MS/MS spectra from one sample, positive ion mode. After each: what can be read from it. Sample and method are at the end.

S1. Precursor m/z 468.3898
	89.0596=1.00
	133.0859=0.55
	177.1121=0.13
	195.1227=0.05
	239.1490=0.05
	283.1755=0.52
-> C24H54NO7+; most likely C24H50O7 as [M+NH4]+. No structure assigned. Likely class: Organooxygen compounds. Elutes at 13.6 min.
Candidates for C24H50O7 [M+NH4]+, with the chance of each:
Hexaethylene glycol monododecyl ether, CCCCCCCCCCCCOCCOCCOCCOCCOCCOCCO: 0.38
CCCCCCCCCCC(C)OCCOCCOCCOCCOCCOCCO (in silico): 0.05
not listed: 0.57
Annotated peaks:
283.1755 C12H27O7+ (loss of C12H27N)
239.1490 C10H23O6+
195.1227 C8H19O5+

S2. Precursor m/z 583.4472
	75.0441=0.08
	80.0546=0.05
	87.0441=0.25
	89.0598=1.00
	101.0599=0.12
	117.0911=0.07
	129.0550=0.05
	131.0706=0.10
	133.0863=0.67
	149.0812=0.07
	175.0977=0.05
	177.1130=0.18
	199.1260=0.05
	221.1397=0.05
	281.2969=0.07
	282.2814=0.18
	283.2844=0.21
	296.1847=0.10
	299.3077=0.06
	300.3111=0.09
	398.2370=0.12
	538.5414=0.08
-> Fragments with one fitting formula: 131.0706 C6H11O3+, 117.0911 C6H13O2+, 101.0599 C5H9O2+, 89.0598 C4H9O2+, 87.0441 C4H7O2+, 75.0441 C3H7O2+. Often a marker: 89.0598 (polyethylene glycol unit); isomers are possible. Elutes at 13.6 min.

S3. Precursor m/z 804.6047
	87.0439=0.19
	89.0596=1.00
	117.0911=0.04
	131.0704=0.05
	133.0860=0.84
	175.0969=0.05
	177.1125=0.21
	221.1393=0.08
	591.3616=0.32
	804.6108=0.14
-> Tentative composition C40H86NO14+. Likely class: Organooxygen compounds. Elutes at 13.6 min.
Candidates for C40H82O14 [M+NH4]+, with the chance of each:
CCCCCCCCCCCCCCOCCOCCOCCOCCOCCOCCOCCOCCOCCOCCOCCOCCOCCO: 0.42
not listed: 0.58
Annotated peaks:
804.6108 precursor
221.1393 C10H21O5+
177.1125 C8H17O4+
175.0969 C8H15O4+
131.0704 C6H11O3+
117.0911 C6H13O2+
89.0596 C4H9O2+
87.0439 C4H7O2+

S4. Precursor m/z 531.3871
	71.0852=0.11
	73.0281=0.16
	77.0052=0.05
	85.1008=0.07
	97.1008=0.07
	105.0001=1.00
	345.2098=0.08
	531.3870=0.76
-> Ion formula C27H56NaO8+; adduct and structure open. This ion alone may not settle the call. Elutes at 13.7 min.

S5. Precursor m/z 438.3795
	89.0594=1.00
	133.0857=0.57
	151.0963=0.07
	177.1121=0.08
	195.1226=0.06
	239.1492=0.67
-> C23H52NO6+; most likely C23H48O6 as [M+NH4]+. No structure assigned. Likely class: Organooxygen compounds. Elutes at 13.7 min.
Candidates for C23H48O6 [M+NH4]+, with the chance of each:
2-[2-[2-[2-(2-tridecoxyethoxy)ethoxy]ethoxy]ethoxy]ethanol, CCCCCCCCCCCCCOCCOCCOCCOCCOCCO: 0.20
CCCCCCCCCCCC(C)OCCOCCOCCOCCOCCO (in silico): 0.11
not listed: 0.69
Annotated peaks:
239.1492 C10H23O6+ (loss of C13H29N)
195.1226 C8H19O5+
151.0963 C6H15O4+

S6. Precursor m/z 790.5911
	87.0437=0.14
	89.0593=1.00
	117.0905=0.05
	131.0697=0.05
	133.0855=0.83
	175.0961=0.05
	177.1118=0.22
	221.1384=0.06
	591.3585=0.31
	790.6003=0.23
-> C39H84NO14+; most likely C39H80O14 as [M+NH4]+. No structure assigned. Likely class: Organooxygen compounds. Elutes at 13.7 min.
Candidates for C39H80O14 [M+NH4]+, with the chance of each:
CCCCCCCCCCCCCOCCOCCOCCOCCOCCOCCOCCOCCOCCOCCOCCOCCOCCO: 0.30
CCCCCCCCCCCC(C)OCCOCCOCCOCCOCCOCCOCCOCCOCCOCCOCCOCCOCCO (in silico): 0.04
CC(C)CCCCCCCCCCOCCOCCOCCOCCOCCOCCOCCOCCOCCOCCOCCOCCOCCO: 0.04
not listed: 0.62
Annotated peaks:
591.3585 C26H55O14+ (loss of C13H29N)
221.1384 C10H21O5+
177.1118 C8H17O4+
175.0961 C8H15O4+
131.0697 C6H11O3+
117.0905 C6H13O2+
89.0593 C4H9O2+
87.0437 C4H7O2+

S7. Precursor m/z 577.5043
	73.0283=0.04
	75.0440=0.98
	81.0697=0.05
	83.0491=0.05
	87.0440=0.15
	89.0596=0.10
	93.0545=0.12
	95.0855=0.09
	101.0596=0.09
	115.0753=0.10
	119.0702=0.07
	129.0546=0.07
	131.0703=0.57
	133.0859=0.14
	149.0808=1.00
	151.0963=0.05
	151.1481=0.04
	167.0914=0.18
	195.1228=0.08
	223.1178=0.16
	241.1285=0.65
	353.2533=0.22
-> C33H69O7+; most likely C33H68O7 as [M+H]+. No structure assigned. Elutes at 13.7 min.
Annotated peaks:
353.2533 C17H37O7+
241.1285 C9H21O7+
223.1178 C9H19O6+
195.1228 C8H19O5+
167.0914 C6H15O5+
151.1481 C11H19+
151.0963 C6H15O4+
149.0808 C6H13O4+
131.0703 C6H11O3+
129.0546 C6H9O3+
119.0702 C5H11O3+
115.0753 C6H11O2+
101.0596 C5H9O2+
95.0855 C7H11+
93.0545 C3H9O3+
87.0440 C4H7O2+
83.0491 C5H7O+
81.0697 C6H9+
75.0440 C3H7O2+
73.0283 C3H5O2+

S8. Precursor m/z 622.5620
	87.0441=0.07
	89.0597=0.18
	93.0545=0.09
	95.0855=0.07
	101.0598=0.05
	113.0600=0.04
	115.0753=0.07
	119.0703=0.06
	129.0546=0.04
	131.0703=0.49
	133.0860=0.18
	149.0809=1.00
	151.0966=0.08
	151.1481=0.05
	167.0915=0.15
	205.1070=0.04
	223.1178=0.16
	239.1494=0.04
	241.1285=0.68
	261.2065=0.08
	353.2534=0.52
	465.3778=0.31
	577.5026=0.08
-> Fragments with one fitting formula: 167.0915 C6H15O5+, 151.1481 C11H19+, 151.0966 C6H15O4+, 149.0809 C6H13O4+, 131.0703 C6H11O3+, 119.0703 C5H11O3+, 115.0753 C6H11O2+, 95.0855 C7H11+, 93.0545 C3H9O3+, 89.0597 C4H9O2+, 87.0441 C4H7O2+. Often a marker: 89.0597 (polyethylene glycol unit); isomers are possible. Elutes at 13.7 min.

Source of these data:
Sample origin: Escherichia coli
Acquired on: Orbitrap ID-X
Method: Orbitrap ID-X LC-MS/MS
Extract: XAD resin
Title: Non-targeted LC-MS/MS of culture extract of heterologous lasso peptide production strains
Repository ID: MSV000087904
